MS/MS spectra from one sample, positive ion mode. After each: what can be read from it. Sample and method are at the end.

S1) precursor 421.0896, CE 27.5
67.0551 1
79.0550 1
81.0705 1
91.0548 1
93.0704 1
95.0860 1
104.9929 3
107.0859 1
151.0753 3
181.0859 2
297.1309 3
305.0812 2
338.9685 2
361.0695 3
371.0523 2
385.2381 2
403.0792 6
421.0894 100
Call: Likely formula C21H18O8 ([M+Na]+, ion C21H18NaO8+).
Peak assignments: 421.0894 C21H18NaO8+ precursor; 403.0792 C21H16NaO7+ loss of H2O; 361.0695 C19H14NaO6+ loss of C2H4O2; 305.0812 C19H13O4+; 181.0859 C10H13O3+; 151.0753 C9H11O2+; 107.0859 C8H11+; 95.0860 C7H11+; 93.0704 C7H9+; 91.0548 C7H7+; 81.0705 C6H9+; 79.0550 C6H7+; 67.0551 C5H7+

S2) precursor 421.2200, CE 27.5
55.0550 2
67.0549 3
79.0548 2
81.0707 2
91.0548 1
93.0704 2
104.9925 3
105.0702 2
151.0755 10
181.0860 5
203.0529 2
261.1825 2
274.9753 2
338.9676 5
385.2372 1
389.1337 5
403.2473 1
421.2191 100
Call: Fragments with one fitting formula: 151.0755 C9H11O2+, 105.0702 C8H9+, 93.0704 C7H9+, 91.0548 C7H7+, 79.0548 C6H7+.

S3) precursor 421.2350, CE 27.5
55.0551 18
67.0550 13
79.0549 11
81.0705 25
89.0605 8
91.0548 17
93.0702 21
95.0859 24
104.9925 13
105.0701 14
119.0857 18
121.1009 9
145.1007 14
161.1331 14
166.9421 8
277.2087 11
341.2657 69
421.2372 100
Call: Fragments with one fitting formula: 161.1331 C12H17+, 121.1009 C9H13+, 119.0857 C9H11+, 105.0701 C8H9+, 95.0859 C7H11+, 93.0702 C7H9+, 91.0548 C7H7+. Possible markers: 91.0548 (benzyl or tropylium).

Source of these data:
Species named by the depositors: Rostellularia procumbens
Mass spectrometer: Q Exactive
Data set: Reference metabolome of Rostellularia procumbens, several tissues, redundant spectra removed
